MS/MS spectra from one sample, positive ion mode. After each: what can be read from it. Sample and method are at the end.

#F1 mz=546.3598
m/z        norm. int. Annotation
86.0969    50         C5H12N+
104.1099   80
195.0665   40         C10H11O4+
217.0902   64
222.0899   56
253.1745   50
341.3102   85
405.1068   53
487.2797   634        C23H45NaO7P+
488.2813   215
489.2840   60
496.6511   59
543.3358   77
546.3528   999        C26H54NNaO7P+ precursor
Assignment: Probably LPC 18:0, C26H54NO7P, as [M+Na]+. (p = 0.87). RT 407 s.

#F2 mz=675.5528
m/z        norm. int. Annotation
104.1088   88         C5H14NO+
125.0022   65
184.0761   999
185.0727   82
200.0047   43
335.6811   59
360.1368   34
396.2180   47
447.2914   91         C23H44O6P+
499.7643   82
535.5248   47         C34H67N2O2+
607.4343   74
672.4783   111
675.5468   387        C37H76N2O6P+ precursor
Assignment: C37H76N2O6P+; most likely C37H75N2O6P as [M+H]+. No structure assigned. Class: Sphingolipids. (p = 0.93). RT 410 s.

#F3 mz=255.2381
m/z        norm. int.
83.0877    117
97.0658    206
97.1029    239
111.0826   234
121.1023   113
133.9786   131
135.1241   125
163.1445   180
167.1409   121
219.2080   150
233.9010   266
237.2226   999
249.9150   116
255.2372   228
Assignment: Formula: undetermined. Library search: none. RT 415 s.

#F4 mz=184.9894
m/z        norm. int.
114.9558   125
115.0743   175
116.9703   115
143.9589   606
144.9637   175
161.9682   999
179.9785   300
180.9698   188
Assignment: Likely inorganic or metal-containing ion. A better scan would help confirm this. (p = 0.68). RT 417 s.

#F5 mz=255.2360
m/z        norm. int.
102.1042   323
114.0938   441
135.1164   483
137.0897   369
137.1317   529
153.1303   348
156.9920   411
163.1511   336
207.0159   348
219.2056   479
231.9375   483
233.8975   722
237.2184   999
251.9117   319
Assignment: Best ion formula, uncertain: C16H31O2+. The call may need more than this one scan. Some main peaks are unassigned, so the spectrum may be mixed. RT 418 s.

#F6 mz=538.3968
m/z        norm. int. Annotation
86.0996    135
104.1087   185        C5H14NO+
158.9796   222
166.0677   160        C12H8N+
184.0757   999
253.9660   183
258.1142   127
262.2442   168
266.2790   185
387.9857   122
390.9247   131
405.2531   166
457.7755   131
521.3857   131
Assignment: Probably LPC 19:0, C27H56NO7P, as [M+H]+. A better scan would help confirm this. (p = 0.73). RT 421 s.

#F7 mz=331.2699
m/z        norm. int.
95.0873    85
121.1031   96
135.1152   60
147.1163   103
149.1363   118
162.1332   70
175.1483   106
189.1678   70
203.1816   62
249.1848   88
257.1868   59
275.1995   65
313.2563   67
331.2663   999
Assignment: Mass differences fit H2O to 313.2563. Small ions: 121.1031 C9H13+, 95.0873 C7H11+. Formula: undetermined. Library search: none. RT 428 s.

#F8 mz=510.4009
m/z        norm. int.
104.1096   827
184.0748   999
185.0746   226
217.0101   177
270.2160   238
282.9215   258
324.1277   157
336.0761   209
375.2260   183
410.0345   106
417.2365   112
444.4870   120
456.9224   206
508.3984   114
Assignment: Best ion formula, uncertain: C26H57NO6P+. A better scan would help confirm this. RT 429 s.

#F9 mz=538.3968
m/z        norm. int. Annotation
102.0929   165        C5H12NO+
104.1057   324        C5H14NO+
137.0132   246
142.0985   207
153.9974   199
184.0735   999        C5H15NO4P+
275.7986   207
282.2823   255        C18H36NO+
282.3022   285
317.9839   182
322.2657   302
454.9110   280
472.8137   137
536.4193   140
Assignment: C27H57NO7P+; most likely C27H56NO7P as [M+H]+. No structure assigned. A better scan would help confirm this. (p = 0.71). RT 434 s.

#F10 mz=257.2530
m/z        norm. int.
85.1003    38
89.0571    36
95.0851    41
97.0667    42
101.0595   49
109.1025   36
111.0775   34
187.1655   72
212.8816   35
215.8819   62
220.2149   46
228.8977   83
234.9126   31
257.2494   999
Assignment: Formula: undetermined. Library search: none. RT 443 s.

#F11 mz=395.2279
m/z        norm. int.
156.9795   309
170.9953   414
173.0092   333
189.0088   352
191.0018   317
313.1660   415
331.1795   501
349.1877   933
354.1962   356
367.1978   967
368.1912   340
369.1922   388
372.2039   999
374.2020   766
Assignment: Mass differences fit C2H4 to 367.1978, C2H6O to 349.1877. Formula: undetermined. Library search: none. RT 445 s.

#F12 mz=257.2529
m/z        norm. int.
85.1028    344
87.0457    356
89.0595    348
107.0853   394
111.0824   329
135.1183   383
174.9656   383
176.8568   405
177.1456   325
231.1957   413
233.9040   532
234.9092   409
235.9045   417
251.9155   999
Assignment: Formula: undetermined. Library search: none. RT 446 s.

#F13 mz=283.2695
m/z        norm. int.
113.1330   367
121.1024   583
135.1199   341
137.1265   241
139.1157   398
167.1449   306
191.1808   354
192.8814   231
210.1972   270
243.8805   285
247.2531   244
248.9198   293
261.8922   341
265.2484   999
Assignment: Formula: undetermined. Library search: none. RT 447 s.

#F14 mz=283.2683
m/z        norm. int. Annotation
97.1040    132
111.1199   117
121.1047   124
135.1145   105
139.1139   109        C9H15O+
143.1083   108        C8H15O2+
153.1294   198        C10H17O+
157.1217   110        C9H17O2+
199.1690   180        C12H23O2+
227.2020   105        C14H27O2+
247.2434   397        C18H31+
248.2450   101
265.2527   999        C18H33O+
283.2664   312        C18H35O2+ precursor
Assignment: Best ion formula, uncertain: C18H35O2+. A better scan would help confirm this. (p = 0.90). RT 451 s.

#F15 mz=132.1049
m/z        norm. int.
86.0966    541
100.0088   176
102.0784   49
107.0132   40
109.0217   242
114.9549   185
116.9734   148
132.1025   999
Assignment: C6H14NO2+; most likely C6H13NO2 as [M+H]+. No structure assigned. RT 452 s.

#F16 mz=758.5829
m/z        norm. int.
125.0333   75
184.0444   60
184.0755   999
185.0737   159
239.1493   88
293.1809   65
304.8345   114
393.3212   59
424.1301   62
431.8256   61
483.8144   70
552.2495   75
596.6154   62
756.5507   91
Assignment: Probably PC 34:2, C42H80NO8P, as [M+H]+. A better scan would help confirm this. (p = 0.70). RT 453 s.

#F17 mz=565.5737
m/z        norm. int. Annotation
184.0703   143
186.9880   147
205.1999   98
281.2827   94         C19H37O+
282.2818   999        C18H36NO+
283.2886   149
299.3027   117
300.3103   96
310.3091   896        C20H40NO+
311.3144   245
478.3372   166
551.6590   112
559.1064   105
565.5655   597        C36H73N2O2+ precursor
Assignment: [M+H]+ of C36H72N2O2; a weak lead is N-[2-(hexadecanoylamino)ethyl]octadecanamide, CCCCCCCCCCCCCCCCCC(=O)NCCNC(=O)CCCCCCCCCCCCCCC or something close to it. A better scan would help confirm this. (p = 0.69). RT 454 s.
Possible structures for C36H72N2O2 [M+H]+ (probability): 69% N-[2-(hexadecanoylamino)ethyl]octadecanamide, CCCCCCCCCCCCCCCCCC(=O)NCCNC(=O)CCCCCCCCCCCCCCC; 31% something else

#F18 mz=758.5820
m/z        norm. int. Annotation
86.0960    85         C5H12N+
138.0527   89
184.0755   999
185.0662   46
198.9300   66
264.2711   55         C18H34N+
362.1801   45
369.3500   57         C27H45+
421.2180   47
444.7548   88
541.2664   42
557.7786   43
622.0373   58
682.9196   50
Assignment: Probably PC 34:2, C42H80NO8P, as [M+H]+. A better scan would help confirm this. (p = 0.82). RT 456 s.

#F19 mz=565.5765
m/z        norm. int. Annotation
190.1007   140
213.0087   127
239.8864   107
282.2818   979        C18H36NO+
283.2842   530
309.3275   238        C20H41N2+
310.3120   999        C20H40NO+
311.3118   106
327.3292   145        C21H43O2+
327.3623   224        C22H47O+
422.4225   137
482.0169   138
540.9563   123
565.5710   800        C36H73N2O2+ precursor
Assignment: [M+H]+ of C36H72N2O2; a weak lead is N-[2-(hexadecanoylamino)ethyl]octadecanamide, CCCCCCCCCCCCCCCCCC(=O)NCCNC(=O)CCCCCCCCCCCCCCC or something close to it. A better scan would help confirm this. (p = 0.69). RT 458 s.
Possible structures for C36H72N2O2 [M+H]+ (probability): 69% N-[2-(hexadecanoylamino)ethyl]octadecanamide, CCCCCCCCCCCCCCCCCC(=O)NCCNC(=O)CCCCCCCCCCCCCCC; 31% something else

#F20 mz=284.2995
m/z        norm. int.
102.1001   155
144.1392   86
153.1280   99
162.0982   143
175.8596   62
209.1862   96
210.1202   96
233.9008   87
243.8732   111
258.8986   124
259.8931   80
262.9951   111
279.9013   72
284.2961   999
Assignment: Best ion formula, uncertain: C18H38NO+. A better scan would help confirm this. RT 458 s.

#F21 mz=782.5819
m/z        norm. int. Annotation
125.0039   46
184.0740   999        C5H15NO4P+
185.0793   156
186.0716   64
278.8244   44
291.1195   48
330.2291   54         C17H32NO5+
337.1282   56
397.2428   43
444.3142   60
459.7303   64
524.6608   42
779.5053   46
780.5480   113
Assignment: A weak lead: PC 36:4, C44H80NO8P, [M+H]+. (p = 0.61). RT 459 s.

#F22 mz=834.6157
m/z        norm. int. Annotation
184.0745   999
212.0598   60
269.0263   61
349.1340   60
381.8031   93
515.3120   62         C27H48O7P+
542.2690   87
681.4817   58         C39H70O7P+
725.6715   57
771.5396   60         C46H76O7P+
807.9638   60
832.5076   66
832.5883   171
834.6037   379        C48H85NO8P+ precursor
Assignment: A weak lead: PC 40:6, C48H84NO8P, [M+H]+. A better scan would help confirm this. (p = 0.70). RT 460 s.

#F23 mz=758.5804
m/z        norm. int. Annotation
169.0438   48
184.0733   999        C5H15NO4P+
185.0770   153
393.2986   35
418.7285   36
553.3129   37
576.0665   52
595.0462   33
613.6076   32
613.8100   45
618.4976   33
622.0178   44
754.5354   36
756.5414   48
Assignment: Best ion formula, uncertain: C42H81NO8P+. (p = 0.56). RT 463 s.

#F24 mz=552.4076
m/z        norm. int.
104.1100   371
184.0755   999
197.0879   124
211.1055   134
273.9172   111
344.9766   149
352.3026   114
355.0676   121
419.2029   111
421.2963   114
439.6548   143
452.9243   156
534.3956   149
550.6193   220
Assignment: A weak lead: LPC 20:0, C28H58NO7P, [M+H]+. RT 463 s.

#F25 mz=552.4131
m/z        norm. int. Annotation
104.1065   388        C5H14NO+
124.9947   85
133.9869   105
184.0762   999
184.1244   112
185.0737   120
299.9188   68
346.8279   61
379.2153   61
457.7857   75
534.3761   69
536.9895   63
550.4126   95
552.4058   787        C28H59NO7P+ precursor
Assignment: A weak lead: LPC 20:0, C28H58NO7P, [M+H]+. A better scan would help confirm this. (p = 0.52). RT 463 s.

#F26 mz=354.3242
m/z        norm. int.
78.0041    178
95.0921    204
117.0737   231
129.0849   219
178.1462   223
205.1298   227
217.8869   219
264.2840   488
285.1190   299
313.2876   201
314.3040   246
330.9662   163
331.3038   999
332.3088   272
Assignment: Formula: undetermined. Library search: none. RT 467 s.

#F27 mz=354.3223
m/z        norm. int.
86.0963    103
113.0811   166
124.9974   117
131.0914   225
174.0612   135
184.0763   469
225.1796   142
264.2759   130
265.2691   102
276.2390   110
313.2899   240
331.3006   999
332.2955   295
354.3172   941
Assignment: Small ions: 113.0811 C4H9N4+, 86.0963 C5H12N+. Formula: undetermined. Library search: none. RT 473 s.

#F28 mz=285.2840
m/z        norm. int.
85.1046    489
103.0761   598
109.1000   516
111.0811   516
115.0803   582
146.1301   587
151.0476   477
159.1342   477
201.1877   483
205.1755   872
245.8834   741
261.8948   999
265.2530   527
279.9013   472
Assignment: Formula: undetermined. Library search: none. RT 476 s.

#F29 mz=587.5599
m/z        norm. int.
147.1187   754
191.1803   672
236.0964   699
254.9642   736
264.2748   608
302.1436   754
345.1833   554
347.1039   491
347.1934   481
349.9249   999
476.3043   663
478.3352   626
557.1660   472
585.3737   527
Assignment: Composition C36H72N2NaO2+; not identified further. This ion alone may not settle the call. RT 481 s.

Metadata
Species: Homo sapiens
Instrument: maXis
Preparation in this study: Extraction followed a lab SOP for saliva extraction; LC-MS/MS on a maXis instrument.
Study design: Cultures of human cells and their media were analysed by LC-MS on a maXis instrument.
Sample: material: cell culture; method: maXis
Study: Human cell cultures
Keywords: cell cultures, media
Repository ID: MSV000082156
